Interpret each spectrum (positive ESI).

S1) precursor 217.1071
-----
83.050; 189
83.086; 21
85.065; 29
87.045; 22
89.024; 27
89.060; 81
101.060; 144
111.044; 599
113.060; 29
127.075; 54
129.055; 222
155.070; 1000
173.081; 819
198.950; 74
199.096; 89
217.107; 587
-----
[M+H]+ of C10H16O5; best candidate, uncertain: Lactone G (AA-DEG), O=C1CCCCC(=O)OCCOCCO1. Confidence 0.62. Elutes at 267 s.
Candidates for C10H16O5 [M+H]+, with the chance of each: Lactone G (AA-DEG), O=C1CCCCC(=O)OCCOCCO1 (0.62); other (0.38)
Peak assignments: 217.107 = C10H17O5+ (precursor); 199.096 = C10H15O4+ loss of H2O; 173.081 = C8H13O4+ loss of C2H4O; 155.070 = C8H11O3+ loss of C2H6O2; 129.055 = C6H9O3+ loss of C4H8O2; 127.075 = C7H11O2+ loss of C3H6O3; 111.044 = C6H7O2+; 101.060 = C5H9O2+; 89.060 = C4H9O2+; 83.050 = C5H7O+

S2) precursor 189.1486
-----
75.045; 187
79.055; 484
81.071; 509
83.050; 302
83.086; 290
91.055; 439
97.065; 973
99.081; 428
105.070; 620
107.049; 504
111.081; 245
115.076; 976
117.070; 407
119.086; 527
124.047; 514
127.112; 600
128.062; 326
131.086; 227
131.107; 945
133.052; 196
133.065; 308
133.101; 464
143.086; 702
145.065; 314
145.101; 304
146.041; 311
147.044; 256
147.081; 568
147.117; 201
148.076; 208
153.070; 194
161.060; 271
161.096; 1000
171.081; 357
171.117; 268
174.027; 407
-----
C10H21O3+; most likely C10H20O3 as [M+H]+. No structure assigned. Elutes at 268 s.

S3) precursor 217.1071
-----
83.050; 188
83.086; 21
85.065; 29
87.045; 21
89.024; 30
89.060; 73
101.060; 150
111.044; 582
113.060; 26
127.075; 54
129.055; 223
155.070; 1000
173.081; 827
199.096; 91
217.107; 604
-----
[M+H]+ of C10H16O5; best candidate, uncertain: Lactone G (AA-DEG), O=C1CCCCC(=O)OCCOCCO1. Confidence 0.63. Elutes at 273 s.
Candidates for C10H16O5 [M+H]+, with the chance of each: Lactone G (AA-DEG), O=C1CCCCC(=O)OCCOCCO1 (0.63); other (0.37)
Peak assignments: 217.107 = C10H17O5+ (precursor); 199.096 = C10H15O4+ loss of H2O; 173.081 = C8H13O4+ loss of C2H4O; 155.070 = C8H11O3+ loss of C2H6O2; 129.055 = C6H9O3+ loss of C4H8O2; 127.075 = C7H11O2+ loss of C3H6O3; 111.044 = C6H7O2+; 101.060 = C5H9O2+; 89.060 = C4H9O2+; 83.050 = C5H7O+

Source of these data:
Source given for the study: environmental samples
Acquired on: Q Exactive
Preparation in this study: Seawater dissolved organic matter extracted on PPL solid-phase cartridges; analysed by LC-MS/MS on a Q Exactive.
Setting: coastal survey (SMART)
Extract: PPL solid phase extraction
Material: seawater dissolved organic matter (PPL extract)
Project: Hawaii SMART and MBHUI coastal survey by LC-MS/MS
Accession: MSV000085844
